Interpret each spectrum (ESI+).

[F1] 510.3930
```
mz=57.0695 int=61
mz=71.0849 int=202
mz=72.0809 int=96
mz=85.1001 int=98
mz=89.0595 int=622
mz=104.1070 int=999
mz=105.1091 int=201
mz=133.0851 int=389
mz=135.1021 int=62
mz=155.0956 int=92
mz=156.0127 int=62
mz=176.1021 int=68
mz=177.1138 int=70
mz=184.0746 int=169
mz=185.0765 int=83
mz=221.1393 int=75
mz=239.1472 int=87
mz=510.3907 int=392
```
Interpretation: Ion C26H57NO6P+, likely [M+H]+ of C26H56NO6P; structure open. Class: Glycerophospholipids. RT = 359 s.
Peak formulas, by exact mass: 57.0695: C4H9+ | 71.0849: C5H11+ | 72.0809: C4H10N+ | 85.1001: C6H13+ | 104.1070: C5H14NO+ | 135.1021: C6H15O3+ | 510.3907: C26H57NO6P+ precursor

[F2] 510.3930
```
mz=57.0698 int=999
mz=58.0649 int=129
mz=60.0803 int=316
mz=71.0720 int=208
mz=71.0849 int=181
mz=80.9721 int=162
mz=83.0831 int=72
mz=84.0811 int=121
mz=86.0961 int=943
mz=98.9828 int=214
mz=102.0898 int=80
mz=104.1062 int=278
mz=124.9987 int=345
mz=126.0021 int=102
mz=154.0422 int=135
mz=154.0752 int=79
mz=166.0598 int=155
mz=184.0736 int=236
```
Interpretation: Tentative composition C26H57NO6P+. Class: Glycerophospholipids. RT = 359 s.
Peak formulas, by exact mass: 57.0698: C4H9+ | 58.0649: C3H8N+ | 60.0803: C3H10N+ | 71.0849: C5H11+ | 84.0811: C5H10N+ | 86.0961: C5H12N+ | 104.1062: C5H14NO+

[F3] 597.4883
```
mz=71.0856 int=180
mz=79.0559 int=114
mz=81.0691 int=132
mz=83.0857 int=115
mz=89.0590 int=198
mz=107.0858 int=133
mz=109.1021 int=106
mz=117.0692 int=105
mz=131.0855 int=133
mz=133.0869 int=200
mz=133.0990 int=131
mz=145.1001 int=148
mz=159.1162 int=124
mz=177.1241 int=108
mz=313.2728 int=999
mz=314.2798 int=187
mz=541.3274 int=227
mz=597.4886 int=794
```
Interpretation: Small ions: 159.1162 C12H15+, 131.0855 C10H11+, 117.0692 C9H9+, 107.0858 C8H11+, 89.0590 C4H9O2+, 83.0857 C6H11+, 81.0691 C6H9+, 71.0856 C5H11+. Often a marker: 89.0590 (polyethylene glycol unit); isomers are possible. No formula scored well. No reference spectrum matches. RT = 360 s

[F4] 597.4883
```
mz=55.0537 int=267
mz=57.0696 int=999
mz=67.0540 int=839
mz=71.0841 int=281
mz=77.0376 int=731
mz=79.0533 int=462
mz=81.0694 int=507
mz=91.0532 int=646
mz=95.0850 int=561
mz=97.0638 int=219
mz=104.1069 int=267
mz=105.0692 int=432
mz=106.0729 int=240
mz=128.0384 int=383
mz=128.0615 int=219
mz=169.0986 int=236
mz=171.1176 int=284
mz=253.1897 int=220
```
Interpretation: Small ions: 171.1176 C13H15+, 105.0692 C8H9+, 104.1069 C5H14NO+, 95.0850 C7H11+, 81.0694 C6H9+, 79.0533 C6H7+, 67.0540 C5H7+, 57.0696 C4H9+, 55.0537 C4H7+. Often a marker: 104.1069 (choline); isomers are possible. No formula scored well. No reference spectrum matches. RT = 360 s

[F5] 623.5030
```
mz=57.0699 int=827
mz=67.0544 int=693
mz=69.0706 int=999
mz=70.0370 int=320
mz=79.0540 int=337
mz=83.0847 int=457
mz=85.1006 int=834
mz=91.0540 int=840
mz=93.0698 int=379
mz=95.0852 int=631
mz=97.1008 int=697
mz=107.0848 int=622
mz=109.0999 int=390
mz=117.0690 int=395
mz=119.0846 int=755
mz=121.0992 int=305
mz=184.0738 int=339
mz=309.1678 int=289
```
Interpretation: Small ions: 119.0846 C9H11+, 117.0690 C9H9+, 107.0848 C8H11+, 97.1008 C7H13+, 95.0852 C7H11+, 93.0698 C7H9+, 91.0540 C7H7+, 85.1006 C6H13+, 83.0847 C6H11+, 79.0540 C6H7+, 69.0706 C5H9+, 67.0544 C5H7+, 57.0699 C4H9+. Often a marker: 91.0540 (benzyl or tropylium); isomers are possible. No formula scored well. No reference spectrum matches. RT = 362 s

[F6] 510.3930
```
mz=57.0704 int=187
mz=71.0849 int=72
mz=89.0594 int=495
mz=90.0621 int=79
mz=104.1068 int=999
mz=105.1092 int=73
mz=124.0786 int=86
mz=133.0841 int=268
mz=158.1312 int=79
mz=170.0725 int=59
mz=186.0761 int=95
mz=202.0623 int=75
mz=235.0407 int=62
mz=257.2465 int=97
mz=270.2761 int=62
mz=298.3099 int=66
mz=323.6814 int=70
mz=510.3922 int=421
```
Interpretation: Ion C26H57NO6P+, likely [M+H]+ of C26H56NO6P; structure open. RT = 362 s.
Peak formulas, by exact mass: 57.0704: C4H9+ | 71.0849: C5H11+ | 104.1068: C5H14NO+ | 202.0623: C8H13NO3P+ | 257.2465: C16H33O2+ | 298.3099: C19H40NO+ | 510.3922: C26H57NO6P+ precursor

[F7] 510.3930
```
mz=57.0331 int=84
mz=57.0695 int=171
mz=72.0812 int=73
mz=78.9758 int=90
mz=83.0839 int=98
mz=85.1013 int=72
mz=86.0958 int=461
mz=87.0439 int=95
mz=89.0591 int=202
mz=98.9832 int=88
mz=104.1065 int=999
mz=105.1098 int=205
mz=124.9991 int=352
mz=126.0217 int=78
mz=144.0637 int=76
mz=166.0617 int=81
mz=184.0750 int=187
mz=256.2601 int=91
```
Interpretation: Tentatively the lipid LPC O-18:0 (C26H56NO6P, [M+H]+). RT = 362 s.
Peak formulas, by exact mass: 57.0331: C3H5O+ | 57.0695: C4H9+ | 72.0812: C4H10N+ | 85.1013: C6H13+ | 86.0958: C5H12N+ | 87.0439: C4H7O2+ | 98.9832: H4O4P+ | 104.1065: C5H14NO+ | 124.9991: C2H6O4P+ | 166.0617: C5H13NO3P+

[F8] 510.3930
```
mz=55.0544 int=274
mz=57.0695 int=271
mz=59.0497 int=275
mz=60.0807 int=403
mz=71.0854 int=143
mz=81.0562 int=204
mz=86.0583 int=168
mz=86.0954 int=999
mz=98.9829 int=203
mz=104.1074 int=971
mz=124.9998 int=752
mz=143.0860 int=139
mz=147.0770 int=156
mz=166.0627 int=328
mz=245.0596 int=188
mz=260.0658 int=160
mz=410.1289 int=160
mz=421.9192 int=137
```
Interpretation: Tentative composition C26H57NO6P+. Class: Glycerophospholipids. RT = 363 s.
Peak formulas, by exact mass: 55.0544: C4H7+ | 57.0695: C4H9+ | 59.0497: C3H7O+ | 60.0807: C3H10N+ | 71.0854: C5H11+ | 86.0954: C5H12N+ | 104.1074: C5H14NO+ | 124.9998: C2H6O4P+ | 143.0860: C11H11+ | 166.0627: C5H13NO3P+

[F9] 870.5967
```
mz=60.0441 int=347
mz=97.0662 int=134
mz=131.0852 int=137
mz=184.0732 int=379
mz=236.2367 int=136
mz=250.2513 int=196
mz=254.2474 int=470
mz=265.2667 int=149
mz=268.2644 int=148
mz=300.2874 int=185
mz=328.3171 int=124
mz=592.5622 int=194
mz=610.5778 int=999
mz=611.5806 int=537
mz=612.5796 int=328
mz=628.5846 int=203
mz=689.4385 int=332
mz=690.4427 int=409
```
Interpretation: Small ions: 131.0852 C10H11+, 60.0441 C2H6NO+. No formula scored well. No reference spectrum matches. RT = 363 s

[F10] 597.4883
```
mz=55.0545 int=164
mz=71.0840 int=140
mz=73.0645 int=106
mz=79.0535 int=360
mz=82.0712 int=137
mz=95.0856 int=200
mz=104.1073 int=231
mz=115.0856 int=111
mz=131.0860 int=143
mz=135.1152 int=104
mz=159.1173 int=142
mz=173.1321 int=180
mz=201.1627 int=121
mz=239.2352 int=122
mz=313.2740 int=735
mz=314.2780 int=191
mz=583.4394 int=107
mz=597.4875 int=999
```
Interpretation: Small ions: 173.1321 C13H17+, 159.1173 C12H15+, 131.0860 C10H11+, 104.1073 C5H14NO+, 95.0856 C7H11+, 79.0535 C6H7+, 55.0545 C4H7+. Often a marker: 104.1073 (choline); isomers are possible. No formula scored well. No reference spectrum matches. RT = 364 s

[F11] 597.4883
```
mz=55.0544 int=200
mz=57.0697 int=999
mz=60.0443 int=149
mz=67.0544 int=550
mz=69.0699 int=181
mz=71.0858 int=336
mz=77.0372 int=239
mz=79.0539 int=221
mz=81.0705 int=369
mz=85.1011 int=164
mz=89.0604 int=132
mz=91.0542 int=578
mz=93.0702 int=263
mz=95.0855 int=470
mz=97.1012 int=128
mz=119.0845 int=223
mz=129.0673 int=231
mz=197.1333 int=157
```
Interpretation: Small ions: 97.1012 C7H13+, 95.0855 C7H11+, 93.0702 C7H9+, 91.0542 C7H7+, 89.0604 C4H9O2+, 85.1011 C6H13+, 81.0705 C6H9+, 79.0539 C6H7+, 71.0858 C5H11+, 69.0699 C5H9+, 67.0544 C5H7+, 60.0443 C2H6NO+, 57.0697 C4H9+, 55.0544 C4H7+. Often a marker: 91.0542 (benzyl or tropylium); isomers are possible. No formula scored well. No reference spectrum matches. RT = 364 s

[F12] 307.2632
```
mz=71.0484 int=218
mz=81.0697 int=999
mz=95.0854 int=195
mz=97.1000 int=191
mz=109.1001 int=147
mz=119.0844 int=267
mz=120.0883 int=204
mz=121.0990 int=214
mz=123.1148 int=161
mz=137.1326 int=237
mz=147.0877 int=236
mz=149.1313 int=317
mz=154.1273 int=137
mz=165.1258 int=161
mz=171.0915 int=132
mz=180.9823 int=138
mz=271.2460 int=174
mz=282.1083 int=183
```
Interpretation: Ion formula C20H35O2+; adduct and structure open. RT = 364 s

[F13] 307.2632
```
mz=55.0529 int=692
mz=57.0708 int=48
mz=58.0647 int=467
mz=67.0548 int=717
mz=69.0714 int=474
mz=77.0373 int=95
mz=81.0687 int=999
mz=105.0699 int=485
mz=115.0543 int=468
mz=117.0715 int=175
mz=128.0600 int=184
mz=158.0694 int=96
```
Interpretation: Ion C20H35O2+, likely [M+H]+ of C20H34O2; structure open. RT = 364 s

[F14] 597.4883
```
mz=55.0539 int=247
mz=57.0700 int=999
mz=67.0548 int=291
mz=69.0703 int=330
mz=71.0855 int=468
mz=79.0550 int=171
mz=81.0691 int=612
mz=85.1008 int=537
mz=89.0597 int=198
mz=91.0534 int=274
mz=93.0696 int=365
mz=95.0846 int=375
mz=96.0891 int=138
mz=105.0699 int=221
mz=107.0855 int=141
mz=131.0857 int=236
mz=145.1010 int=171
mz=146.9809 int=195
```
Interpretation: Small ions: 145.1010 C11H13+, 131.0857 C10H11+, 107.0855 C8H11+, 105.0699 C8H9+, 95.0846 C7H11+, 93.0696 C7H9+, 91.0534 C7H7+, 89.0597 C4H9O2+, 85.1008 C6H13+, 81.0691 C6H9+, 79.0550 C6H7+, 71.0855 C5H11+, 69.0703 C5H9+, 67.0548 C5H7+, 57.0700 C4H9+, 55.0539 C4H7+. Often a marker: 91.0534 (benzyl or tropylium), 89.0597 (polyethylene glycol unit); isomers are possible. No formula scored well. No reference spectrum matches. RT = 365 s

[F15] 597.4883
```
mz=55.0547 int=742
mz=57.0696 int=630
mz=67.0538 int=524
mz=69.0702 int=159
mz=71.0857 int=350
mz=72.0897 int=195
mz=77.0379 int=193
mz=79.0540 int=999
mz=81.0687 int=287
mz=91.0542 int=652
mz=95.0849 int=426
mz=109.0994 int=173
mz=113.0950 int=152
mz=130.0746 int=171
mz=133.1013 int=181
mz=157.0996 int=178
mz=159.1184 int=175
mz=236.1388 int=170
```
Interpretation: Small ions: 133.1013 C10H13+, 95.0849 C7H11+, 91.0542 C7H7+, 79.0540 C6H7+, 77.0379 C6H5+, 71.0857 C5H11+, 69.0702 C5H9+, 67.0538 C5H7+, 57.0696 C4H9+, 55.0547 C4H7+. Often a marker: 91.0542 (benzyl or tropylium); isomers are possible. No formula scored well. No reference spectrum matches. RT = 365 s

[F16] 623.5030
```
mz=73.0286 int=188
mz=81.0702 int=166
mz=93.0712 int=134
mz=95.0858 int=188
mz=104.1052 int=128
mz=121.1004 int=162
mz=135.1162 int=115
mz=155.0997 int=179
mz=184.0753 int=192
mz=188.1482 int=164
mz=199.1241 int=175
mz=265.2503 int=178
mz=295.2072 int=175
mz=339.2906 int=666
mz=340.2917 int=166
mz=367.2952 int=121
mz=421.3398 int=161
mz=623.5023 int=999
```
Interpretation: Small ions: 135.1162 C10H15+, 121.1004 C9H13+, 95.0858 C7H11+, 81.0702 C6H9+, 73.0286 C3H5O2+. No formula scored well. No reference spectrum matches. RT = 365 s

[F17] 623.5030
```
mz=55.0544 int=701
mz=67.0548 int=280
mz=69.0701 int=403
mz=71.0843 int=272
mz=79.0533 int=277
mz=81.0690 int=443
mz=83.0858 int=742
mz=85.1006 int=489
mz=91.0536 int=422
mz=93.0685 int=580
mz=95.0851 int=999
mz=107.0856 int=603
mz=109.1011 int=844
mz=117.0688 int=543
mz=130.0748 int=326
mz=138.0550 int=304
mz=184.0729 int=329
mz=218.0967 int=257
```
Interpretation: Small ions: 138.0550 C7H8NO2+, 109.1011 C8H13+, 107.0856 C8H11+, 95.0851 C7H11+, 91.0536 C7H7+, 85.1006 C6H13+, 83.0858 C6H11+, 81.0690 C6H9+, 79.0533 C6H7+, 69.0701 C5H9+, 67.0548 C5H7+, 55.0544 C4H7+. Often a marker: 91.0536 (benzyl or tropylium); isomers are possible. No formula scored well. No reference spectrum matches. RT = 365 s

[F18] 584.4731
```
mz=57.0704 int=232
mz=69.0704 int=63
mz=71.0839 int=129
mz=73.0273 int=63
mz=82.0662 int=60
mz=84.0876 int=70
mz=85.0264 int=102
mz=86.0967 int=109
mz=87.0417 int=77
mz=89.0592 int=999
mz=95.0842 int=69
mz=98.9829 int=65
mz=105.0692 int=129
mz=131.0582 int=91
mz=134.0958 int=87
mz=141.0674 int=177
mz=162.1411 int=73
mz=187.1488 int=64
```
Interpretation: Ion C30H66NO9+, likely [M+NH4]+ of C30H62O9; structure open. RT = 365 s.
Chance of each structure for C30H62O9 [M+NH4]+: CCCCCCCCCCCCCCOCCOCCOCCOCCOCCOCCOCCOCCO, p=37% | CCCCCCCOCCOCCOCCOCCOCCOCCOCCOCCOCCCCCCC, p=3% | other, p=60%
Peak formulas, by exact mass: 57.0704: C4H9+ | 69.0704: C5H9+ | 89.0592: C4H9O2+ | 105.0692: C8H9+ | 187.1488: C14H19+

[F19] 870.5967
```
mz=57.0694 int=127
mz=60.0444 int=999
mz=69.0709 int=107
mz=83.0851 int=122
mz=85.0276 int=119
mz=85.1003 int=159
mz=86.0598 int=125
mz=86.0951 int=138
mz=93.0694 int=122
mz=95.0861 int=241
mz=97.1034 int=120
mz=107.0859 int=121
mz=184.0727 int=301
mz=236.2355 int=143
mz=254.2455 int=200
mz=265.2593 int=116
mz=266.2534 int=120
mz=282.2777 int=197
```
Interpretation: Small ions: 107.0859 C8H11+, 95.0861 C7H11+, 93.0694 C7H9+, 86.0598 C4H8NO+, 85.1003 C6H13+, 85.0276 C4H5O2+, 83.0851 C6H11+, 60.0444 C2H6NO+, 57.0694 C4H9+. No formula scored well. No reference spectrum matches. RT = 366 s

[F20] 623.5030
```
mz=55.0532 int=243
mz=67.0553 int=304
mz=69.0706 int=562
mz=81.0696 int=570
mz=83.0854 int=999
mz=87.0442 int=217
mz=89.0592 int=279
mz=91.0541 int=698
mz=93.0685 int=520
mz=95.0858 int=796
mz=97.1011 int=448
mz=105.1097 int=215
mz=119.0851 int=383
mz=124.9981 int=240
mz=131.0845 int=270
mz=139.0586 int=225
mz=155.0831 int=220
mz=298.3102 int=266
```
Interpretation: Tentative composition C41H67O4+. RT = 366 s.
Peak formulas, by exact mass: 55.0532: C4H7+ | 69.0706: C5H9+ | 81.0696: C6H9+ | 83.0854: C6H11+ | 87.0442: C4H7O2+ | 91.0541: C7H7+ | 95.0858: C7H11+ | 97.1011: C7H13+ | 119.0851: C9H11+ | 131.0845: C10H11+

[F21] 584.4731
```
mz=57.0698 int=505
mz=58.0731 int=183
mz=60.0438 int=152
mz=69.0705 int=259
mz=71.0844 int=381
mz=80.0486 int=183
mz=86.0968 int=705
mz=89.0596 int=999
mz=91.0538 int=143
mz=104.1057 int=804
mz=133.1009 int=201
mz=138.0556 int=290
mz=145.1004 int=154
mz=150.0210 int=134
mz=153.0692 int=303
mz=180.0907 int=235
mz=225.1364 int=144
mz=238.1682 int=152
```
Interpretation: Tentative composition C30H66NO9+. RT = 367 s.
Peak formulas, by exact mass: 57.0698: C4H9+ | 69.0705: C5H9+ | 89.0596: C4H9O2+ | 91.0538: C7H7+ | 133.1009: C10H13+ | 145.1004: C11H13+ | 153.0692: C12H9+ | 225.1364: C12H19NO3+•

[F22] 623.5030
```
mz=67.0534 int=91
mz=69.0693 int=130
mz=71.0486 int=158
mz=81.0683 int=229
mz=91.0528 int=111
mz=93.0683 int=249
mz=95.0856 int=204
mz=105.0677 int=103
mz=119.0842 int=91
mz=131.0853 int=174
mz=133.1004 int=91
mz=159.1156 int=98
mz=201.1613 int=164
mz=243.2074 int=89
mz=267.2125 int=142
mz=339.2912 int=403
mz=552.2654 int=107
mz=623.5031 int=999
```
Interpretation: Small ions: 133.1004 C10H13+, 131.0853 C10H11+, 95.0856 C7H11+, 69.0693 C5H9+, 67.0534 C5H7+. No formula scored well. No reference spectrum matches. RT = 367 s

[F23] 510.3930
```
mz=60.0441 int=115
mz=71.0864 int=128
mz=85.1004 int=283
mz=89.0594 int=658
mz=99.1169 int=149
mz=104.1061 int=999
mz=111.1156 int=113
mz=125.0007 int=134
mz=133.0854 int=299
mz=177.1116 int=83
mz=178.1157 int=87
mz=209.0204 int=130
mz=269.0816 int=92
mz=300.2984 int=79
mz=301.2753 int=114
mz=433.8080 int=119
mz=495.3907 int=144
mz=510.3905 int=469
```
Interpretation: Ion C26H57NO6P+, likely [M+H]+ of C26H56NO6P; structure open. Class: Glycerophospholipids. RT = 368 s.
Peak formulas, by exact mass: 60.0441: C2H6NO+ | 71.0864: C5H11+ | 85.1004: C6H13+ | 99.1169: C7H15+ | 104.1061: C5H14NO+ | 125.0007: C2H6O4P+ | 510.3905: C26H57NO6P+ precursor

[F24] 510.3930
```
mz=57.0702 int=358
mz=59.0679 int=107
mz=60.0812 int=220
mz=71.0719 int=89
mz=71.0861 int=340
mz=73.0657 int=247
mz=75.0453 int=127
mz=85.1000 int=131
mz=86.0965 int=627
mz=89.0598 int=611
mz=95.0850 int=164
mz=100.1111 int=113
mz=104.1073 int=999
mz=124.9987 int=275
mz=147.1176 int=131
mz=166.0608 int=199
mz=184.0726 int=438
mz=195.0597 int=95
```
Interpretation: Tentatively the lipid LPC O-18:0 (C26H56NO6P, [M+H]+). RT = 368 s.
Peak formulas, by exact mass: 57.0702: C4H9+ | 60.0812: C3H10N+ | 71.0861: C5H11+ | 73.0657: C4H9O+ | 86.0965: C5H12N+ | 95.0850: C7H11+ | 100.1111: C6H14N+ | 104.1073: C5H14NO+ | 147.1176: C11H15+

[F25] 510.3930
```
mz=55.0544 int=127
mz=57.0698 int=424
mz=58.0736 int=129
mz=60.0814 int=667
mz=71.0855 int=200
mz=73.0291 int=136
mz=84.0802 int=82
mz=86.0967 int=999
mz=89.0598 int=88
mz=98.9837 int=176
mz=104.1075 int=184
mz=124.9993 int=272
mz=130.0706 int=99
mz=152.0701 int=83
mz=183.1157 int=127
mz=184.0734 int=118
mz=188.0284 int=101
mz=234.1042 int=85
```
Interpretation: Tentative composition C26H57NO6P+. Class: Glycerophospholipids. RT = 368 s.
Peak formulas, by exact mass: 55.0544: C4H7+ | 57.0698: C4H9+ | 60.0814: C3H10N+ | 71.0855: C5H11+ | 73.0291: C3H5O2+ | 84.0802: C5H10N+ | 86.0967: C5H12N+ | 98.9837: H4O4P+ | 104.1075: C5H14NO+ | 124.9993: C2H6O4P+ | 152.0701: C8H10NO2+ | 183.1157: C14H15+

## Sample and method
Sample origin: Tunicata
Instrument: 6545 Q-TOF LC/MS
Study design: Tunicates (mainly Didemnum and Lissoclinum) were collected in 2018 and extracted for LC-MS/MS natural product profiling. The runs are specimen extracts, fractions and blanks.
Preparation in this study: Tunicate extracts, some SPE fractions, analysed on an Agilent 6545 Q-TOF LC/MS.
Material: tunicate
Method: Agilent 6545 Q-TOF LC/MS
Title: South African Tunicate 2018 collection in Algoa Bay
Keywords: tunicate, Didemnum, lissoclinum, Proteobacteria, Natural Product, South African
